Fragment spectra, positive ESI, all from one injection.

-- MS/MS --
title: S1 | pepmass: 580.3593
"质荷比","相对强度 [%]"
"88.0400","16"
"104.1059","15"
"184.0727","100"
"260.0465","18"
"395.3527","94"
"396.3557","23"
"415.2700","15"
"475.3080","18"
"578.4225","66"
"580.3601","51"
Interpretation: Tentatively the lipid LPS 22:1 (C28H54NO9P, [M+H]+). RT = 6.8 min

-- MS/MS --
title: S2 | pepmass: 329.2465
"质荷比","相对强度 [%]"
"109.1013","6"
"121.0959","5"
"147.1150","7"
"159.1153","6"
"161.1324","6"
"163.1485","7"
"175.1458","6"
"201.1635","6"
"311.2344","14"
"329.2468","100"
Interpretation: The ion is C22H33O2+. A better scan would help confirm this. RT = 6.9 min

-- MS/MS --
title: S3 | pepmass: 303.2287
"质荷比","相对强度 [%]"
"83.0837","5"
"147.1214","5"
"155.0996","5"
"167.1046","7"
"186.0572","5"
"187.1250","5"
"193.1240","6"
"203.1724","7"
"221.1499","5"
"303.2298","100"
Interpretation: Tentative composition C18H32NaO2+. A better scan would help confirm this. RT = 7.1 min

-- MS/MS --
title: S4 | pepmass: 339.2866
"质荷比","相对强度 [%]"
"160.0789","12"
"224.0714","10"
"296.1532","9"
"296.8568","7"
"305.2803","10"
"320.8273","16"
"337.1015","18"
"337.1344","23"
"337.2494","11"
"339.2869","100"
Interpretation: Tentative composition C21H39O3+. A better scan would help confirm this. RT = 7.5 min

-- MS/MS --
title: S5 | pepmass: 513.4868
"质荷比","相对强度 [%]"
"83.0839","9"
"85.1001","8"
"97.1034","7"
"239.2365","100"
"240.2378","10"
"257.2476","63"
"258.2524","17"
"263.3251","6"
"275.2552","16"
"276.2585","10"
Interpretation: The ion is C32H65O4+. A better scan would help confirm this. Confidence 0.98. RT = 7.8 min.
Assigned peaks: 85.1001 C6H13+; 239.2365 C16H31O+; 257.2476 C16H33O2+; 275.2552 C16H35O3+

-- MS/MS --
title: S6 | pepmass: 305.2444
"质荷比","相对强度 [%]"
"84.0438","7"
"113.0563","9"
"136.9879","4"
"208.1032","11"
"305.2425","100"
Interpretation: Tentative composition C18H34NaO2+. This ion alone may not settle the call. RT = 8.0 min

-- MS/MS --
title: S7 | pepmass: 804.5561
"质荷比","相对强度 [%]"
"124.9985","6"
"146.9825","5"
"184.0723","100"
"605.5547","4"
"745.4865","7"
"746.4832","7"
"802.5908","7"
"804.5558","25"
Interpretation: Probably PC 38:7, C46H78NO8P, as [M+H]+. A better scan would help confirm this. Confidence 0.86. RT = 8.2 min.
Assigned peaks: 124.9985 C2H6O4P+; 146.9825 C4H4O4P+; 184.0723 C5H15NO4P+; 804.5558 C46H79NO8P+ precursor

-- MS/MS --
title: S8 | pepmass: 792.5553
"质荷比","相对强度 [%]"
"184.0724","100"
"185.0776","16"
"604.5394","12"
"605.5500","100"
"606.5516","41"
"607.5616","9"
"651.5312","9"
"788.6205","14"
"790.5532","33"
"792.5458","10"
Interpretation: Tentative composition C45H79NO8P+. Likely class: Glycerophospholipids. A better scan would help confirm this. Confidence 0.82. RT = 8.3 min.
Assigned peaks: 184.0724 C5H15NO4P+; 607.5616 C39H75O4+; 651.5312 C43H71O4+; 792.5458 C45H79NO8P+ precursor

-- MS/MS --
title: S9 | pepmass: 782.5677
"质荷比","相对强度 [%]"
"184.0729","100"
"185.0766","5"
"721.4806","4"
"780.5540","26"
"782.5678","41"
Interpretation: Tentative composition C44H81NO8P+. Likely class: Glycerophospholipids. Confidence 0.70. RT = 8.4 min.
Assigned peaks: 184.0729 C5H15NO4P+; 782.5678 C44H81NO8P+ precursor

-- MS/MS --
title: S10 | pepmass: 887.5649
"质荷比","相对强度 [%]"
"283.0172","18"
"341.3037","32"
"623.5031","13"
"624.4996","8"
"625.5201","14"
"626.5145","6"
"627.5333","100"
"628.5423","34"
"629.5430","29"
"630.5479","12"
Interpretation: Tentatively the lipid PI 38:4 (C47H83O13P, [M+H]+). Confidence 0.59. RT = 8.5 min.
Assigned peaks: 341.3037 C21H41O3+; 627.5333 C41H71O4+; 628.5423 C41H72O4+•

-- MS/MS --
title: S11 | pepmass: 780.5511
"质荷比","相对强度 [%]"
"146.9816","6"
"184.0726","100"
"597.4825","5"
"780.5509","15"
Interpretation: Tentative composition C42H80NNaO8P+. Likely class: Glycerophospholipids. Confidence 0.62. RT = 8.9 min.
Assigned peaks: 146.9816 C2H5NaO4P+; 780.5509 C42H80NNaO8P+ precursor

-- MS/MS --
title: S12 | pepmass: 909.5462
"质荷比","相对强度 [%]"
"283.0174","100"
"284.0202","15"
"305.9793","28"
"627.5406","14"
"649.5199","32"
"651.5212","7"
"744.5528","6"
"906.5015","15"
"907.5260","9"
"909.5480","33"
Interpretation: Likely formula C47H83O13P ([M+Na]+, ion C47H83NaO13P+). Likely class: Glycerophospholipids. Confidence 0.75. RT = 9.7 min.
Assigned peaks: 283.0174 C6H13NaO9P+; 909.5480 C47H83NaO13P+ precursor

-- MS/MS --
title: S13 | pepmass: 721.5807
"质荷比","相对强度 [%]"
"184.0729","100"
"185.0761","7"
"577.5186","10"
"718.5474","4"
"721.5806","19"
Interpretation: Tentatively the lipid SM 34:0;O3 (C39H81N2O7P, [M+H]+). A better scan would help confirm this. Confidence 0.68. RT = 9.7 min.
Assigned peaks: 184.0729 C5H15NO4P+; 721.5806 C39H82N2O7P+ precursor

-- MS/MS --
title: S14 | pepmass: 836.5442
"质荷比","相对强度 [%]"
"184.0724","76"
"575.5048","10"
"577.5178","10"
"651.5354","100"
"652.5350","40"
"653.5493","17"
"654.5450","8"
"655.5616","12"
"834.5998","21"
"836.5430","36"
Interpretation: The ion is C46H79NO10P+. RT = 9.8 min

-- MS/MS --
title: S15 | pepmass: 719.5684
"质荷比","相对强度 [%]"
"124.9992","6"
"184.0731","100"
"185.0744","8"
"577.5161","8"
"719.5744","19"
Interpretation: Likely formula C39H79N2O7P ([M+H]+, ion C39H80N2O7P+). Confidence 0.90. RT = 10.2 min.
Assigned peaks: 124.9992 C2H6O4P+; 184.0731 C5H15NO4P+; 719.5744 C39H80N2O7P+ precursor

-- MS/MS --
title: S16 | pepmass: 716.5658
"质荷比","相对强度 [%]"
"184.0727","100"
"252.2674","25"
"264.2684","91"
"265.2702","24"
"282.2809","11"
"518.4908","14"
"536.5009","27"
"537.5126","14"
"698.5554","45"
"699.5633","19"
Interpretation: Mass differences fit H2O to 698.5554, C6H12O6 to 536.5009. No formula scored well. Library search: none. RT = 10.4 min

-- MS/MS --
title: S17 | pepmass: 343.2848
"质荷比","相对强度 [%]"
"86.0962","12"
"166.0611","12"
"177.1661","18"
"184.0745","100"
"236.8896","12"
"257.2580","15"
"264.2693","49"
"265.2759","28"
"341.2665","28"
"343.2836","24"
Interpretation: Fragments with one fitting formula: 86.0962 C5H12N+. No formula scored well. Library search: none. RT = 10.7 min

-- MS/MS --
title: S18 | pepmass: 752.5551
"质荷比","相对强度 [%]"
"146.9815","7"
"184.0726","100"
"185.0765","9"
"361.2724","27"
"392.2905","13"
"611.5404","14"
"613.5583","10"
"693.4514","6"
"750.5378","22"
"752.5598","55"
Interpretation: Tentative composition C43H79NO7P+. Confidence 0.55. RT = 10.9 min.
Assigned peaks: 184.0726 C5H15NO4P+; 361.2724 C23H37O3+; 611.5404 C41H71O3+; 752.5598 C43H79NO7P+ precursor

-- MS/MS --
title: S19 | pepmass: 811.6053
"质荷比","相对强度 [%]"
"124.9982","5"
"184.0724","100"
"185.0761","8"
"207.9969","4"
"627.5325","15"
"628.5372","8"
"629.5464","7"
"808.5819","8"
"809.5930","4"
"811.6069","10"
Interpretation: Probably PC 38:4, C46H84NO8P, as [M+H]+. What was isolated is the M+1 isotope of that ion. Confidence 0.85. RT = 11.1 min

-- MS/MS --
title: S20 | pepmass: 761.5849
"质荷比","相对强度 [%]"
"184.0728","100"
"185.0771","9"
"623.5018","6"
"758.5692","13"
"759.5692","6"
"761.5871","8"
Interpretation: Probably PC 34:1, C42H82NO8P, as [M+H]+. What was isolated is the M+1 isotope of that ion. Confidence 0.86. RT = 11.3 min

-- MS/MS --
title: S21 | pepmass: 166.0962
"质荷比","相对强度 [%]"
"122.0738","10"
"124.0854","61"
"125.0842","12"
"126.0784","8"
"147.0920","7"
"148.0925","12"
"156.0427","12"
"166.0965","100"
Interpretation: Tentative composition C8H12N3O+. A better scan would help confirm this. Confidence 0.61. RT = 12.4 min.
Assigned peaks: 124.0854 C6H10N3+ loss of C2H2O; 166.0965 C8H12N3O+ precursor

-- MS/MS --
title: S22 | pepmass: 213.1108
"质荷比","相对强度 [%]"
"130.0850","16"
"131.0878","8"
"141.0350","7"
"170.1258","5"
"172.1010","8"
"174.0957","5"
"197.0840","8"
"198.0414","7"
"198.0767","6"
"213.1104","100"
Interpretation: Tentative composition C10H14N4Na+. A better scan would help confirm this. RT = 12.4 min

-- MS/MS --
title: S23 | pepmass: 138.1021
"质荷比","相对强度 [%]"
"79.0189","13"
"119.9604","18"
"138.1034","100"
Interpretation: Tentative composition C7H12N3+. A better scan would help confirm this. RT = 12.5 min

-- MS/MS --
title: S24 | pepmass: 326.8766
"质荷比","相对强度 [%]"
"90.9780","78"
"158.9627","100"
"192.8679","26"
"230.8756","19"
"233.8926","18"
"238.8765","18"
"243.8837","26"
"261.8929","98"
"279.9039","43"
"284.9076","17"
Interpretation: Likely inorganic or metal-containing ion. Confidence 0.65. RT = 12.6 min

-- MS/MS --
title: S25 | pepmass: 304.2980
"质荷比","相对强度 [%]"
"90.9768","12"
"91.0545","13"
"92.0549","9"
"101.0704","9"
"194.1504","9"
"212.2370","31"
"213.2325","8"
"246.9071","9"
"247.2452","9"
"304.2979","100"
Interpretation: Tentatively Benzododecinium, CCCCCCCCCCCC[N+](C)(C)Cc1ccccc1 or a related isomer (C21H38N, [M]+). RT = 13.6 min

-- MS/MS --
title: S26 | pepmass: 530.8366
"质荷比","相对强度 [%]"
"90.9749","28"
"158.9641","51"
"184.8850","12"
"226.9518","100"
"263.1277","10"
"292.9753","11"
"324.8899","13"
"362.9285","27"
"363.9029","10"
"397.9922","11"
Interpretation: Likely inorganic or metal-containing ion. Confidence 0.65. RT = 14.5 min

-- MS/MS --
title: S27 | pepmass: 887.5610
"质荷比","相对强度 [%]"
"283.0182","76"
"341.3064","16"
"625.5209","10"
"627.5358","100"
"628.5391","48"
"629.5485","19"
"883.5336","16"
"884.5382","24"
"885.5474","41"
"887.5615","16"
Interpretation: Tentative composition C47H84O13P+. A better scan would help confirm this. RT = 14.7 min

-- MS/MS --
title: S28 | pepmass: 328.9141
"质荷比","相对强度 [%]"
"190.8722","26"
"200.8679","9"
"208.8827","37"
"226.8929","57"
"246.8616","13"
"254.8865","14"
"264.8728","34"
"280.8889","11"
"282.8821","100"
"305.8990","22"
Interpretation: Likely inorganic or metal-containing ion. Confidence 0.80. RT = 14.9 min

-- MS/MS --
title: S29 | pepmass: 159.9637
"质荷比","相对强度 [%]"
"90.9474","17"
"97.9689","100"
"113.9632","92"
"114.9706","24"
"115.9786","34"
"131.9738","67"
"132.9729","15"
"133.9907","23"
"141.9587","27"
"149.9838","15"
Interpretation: Likely inorganic or metal-containing ion. Confidence 0.80. RT = 15.0 min

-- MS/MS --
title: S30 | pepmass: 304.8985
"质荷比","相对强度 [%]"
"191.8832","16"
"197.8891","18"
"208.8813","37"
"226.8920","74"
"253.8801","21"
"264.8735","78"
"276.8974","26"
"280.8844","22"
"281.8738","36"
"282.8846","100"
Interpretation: Likely inorganic or metal-containing ion. Confidence 0.65. RT = 15.0 min

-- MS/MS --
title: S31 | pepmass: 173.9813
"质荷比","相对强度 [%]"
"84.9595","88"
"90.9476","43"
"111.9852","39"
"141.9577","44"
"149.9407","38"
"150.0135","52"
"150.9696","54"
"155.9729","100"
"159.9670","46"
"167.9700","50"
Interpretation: Likely inorganic or metal-containing ion. Confidence 0.65. RT = 15.0 min

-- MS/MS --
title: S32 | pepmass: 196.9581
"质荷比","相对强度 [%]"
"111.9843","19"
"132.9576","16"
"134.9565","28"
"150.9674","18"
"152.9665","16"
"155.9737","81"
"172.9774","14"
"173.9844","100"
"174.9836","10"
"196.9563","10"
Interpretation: Likely inorganic or metal-containing ion. Confidence 0.80. RT = 15.0 min

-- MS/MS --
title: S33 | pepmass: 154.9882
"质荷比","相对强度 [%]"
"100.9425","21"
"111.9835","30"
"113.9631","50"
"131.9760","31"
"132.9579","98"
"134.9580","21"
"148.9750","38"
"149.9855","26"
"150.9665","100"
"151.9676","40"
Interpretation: Likely inorganic or metal-containing ion. Confidence 0.65. RT = 15.0 min

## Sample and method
Sample origin: Mus musculus
Instrument: maXis
Title: CalTech murine model autism study
Tags: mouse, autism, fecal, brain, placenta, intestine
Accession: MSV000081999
